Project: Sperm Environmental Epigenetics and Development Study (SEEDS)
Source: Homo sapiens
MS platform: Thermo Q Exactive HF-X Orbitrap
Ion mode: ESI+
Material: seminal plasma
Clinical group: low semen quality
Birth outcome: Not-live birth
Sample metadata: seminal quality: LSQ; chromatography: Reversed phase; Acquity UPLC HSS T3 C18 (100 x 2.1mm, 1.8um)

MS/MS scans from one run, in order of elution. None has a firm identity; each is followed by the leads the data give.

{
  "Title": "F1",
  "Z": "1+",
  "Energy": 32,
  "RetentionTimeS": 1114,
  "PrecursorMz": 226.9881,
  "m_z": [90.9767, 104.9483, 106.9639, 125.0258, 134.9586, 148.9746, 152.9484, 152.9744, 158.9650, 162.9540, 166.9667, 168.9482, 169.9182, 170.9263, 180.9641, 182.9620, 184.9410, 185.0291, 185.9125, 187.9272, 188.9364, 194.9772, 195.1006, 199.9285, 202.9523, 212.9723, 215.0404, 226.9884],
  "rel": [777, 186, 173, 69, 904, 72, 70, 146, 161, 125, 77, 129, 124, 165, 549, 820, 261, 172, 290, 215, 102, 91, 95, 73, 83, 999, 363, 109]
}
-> Likely inorganic or metal-containing ion. Estimated probability 0.80. The spectrum may be mixed.

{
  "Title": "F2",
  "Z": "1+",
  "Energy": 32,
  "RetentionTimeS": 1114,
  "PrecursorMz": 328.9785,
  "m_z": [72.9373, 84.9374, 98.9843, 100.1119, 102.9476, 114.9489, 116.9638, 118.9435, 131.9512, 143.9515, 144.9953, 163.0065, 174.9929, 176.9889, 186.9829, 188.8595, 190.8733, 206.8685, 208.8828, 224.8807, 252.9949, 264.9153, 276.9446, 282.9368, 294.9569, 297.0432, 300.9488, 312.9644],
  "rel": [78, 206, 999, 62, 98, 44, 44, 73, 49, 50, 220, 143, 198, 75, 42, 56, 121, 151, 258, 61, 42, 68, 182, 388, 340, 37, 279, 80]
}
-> Likely inorganic or metal-containing ion. Estimated probability 0.80.

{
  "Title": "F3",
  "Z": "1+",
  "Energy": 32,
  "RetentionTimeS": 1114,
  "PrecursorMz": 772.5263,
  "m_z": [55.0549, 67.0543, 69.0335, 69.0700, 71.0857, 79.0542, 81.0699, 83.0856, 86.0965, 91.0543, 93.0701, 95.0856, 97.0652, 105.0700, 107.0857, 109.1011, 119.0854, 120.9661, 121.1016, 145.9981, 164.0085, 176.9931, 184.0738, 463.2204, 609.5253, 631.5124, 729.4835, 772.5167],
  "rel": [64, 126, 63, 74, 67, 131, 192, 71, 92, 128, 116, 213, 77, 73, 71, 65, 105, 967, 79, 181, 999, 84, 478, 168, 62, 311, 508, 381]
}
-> Tentative composition C43H76NNaO7P+. Class: Glycerophospholipids. Estimated probability 0.78.
Fragment ions: m/z 729.4835 C41H71NaO7P+ (loss of C2H5N); m/z 609.5253 C41H69O3+; m/z 176.9931 C3H7NaO5P+; m/z 164.0085 C2H8NNaO4P+; m/z 145.9981 C2H6NNaO3P+; m/z 121.1016 C9H13+; m/z 119.0854 C9H11+; m/z 109.1011 C8H13+; m/z 107.0857 C8H11+; m/z 105.0700 C8H9+; m/z 97.0652 C6H9O+; m/z 95.0856 C7H11+; m/z 93.0701 C7H9+; m/z 91.0543 C7H7+; m/z 86.0965 C5H12N+; m/z 83.0856 C6H11+; m/z 81.0699 C6H9+; m/z 79.0542 C6H7+; m/z 71.0857 C5H11+; m/z 69.0700 C5H9+; m/z 69.0335 C4H5O+; m/z 67.0543 C5H7+; m/z 55.0549 C4H7+
